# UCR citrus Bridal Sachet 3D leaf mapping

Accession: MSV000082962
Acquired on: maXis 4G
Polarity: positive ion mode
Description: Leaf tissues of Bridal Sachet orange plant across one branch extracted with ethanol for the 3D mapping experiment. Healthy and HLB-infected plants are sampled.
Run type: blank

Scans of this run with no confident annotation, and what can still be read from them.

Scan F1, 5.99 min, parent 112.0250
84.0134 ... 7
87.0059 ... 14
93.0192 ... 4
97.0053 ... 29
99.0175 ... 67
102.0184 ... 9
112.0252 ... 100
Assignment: By mass alone: 99.0175 C3H3N2O2+.

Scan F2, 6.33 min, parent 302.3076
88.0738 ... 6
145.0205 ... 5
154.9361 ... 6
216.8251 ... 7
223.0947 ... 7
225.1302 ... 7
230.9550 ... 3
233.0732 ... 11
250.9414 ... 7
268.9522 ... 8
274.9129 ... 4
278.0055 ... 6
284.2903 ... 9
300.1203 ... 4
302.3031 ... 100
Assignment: Ion formula probably C18H40NO2+. A better scan would help confirm this.

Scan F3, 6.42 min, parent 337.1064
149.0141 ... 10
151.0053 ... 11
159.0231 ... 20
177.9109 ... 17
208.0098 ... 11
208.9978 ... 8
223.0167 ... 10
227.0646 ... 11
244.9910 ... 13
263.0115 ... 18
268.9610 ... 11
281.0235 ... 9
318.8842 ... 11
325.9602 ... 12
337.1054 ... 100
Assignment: Ion formula probably C18H18NaO5+. Another ion of the same compound would help confirm this.
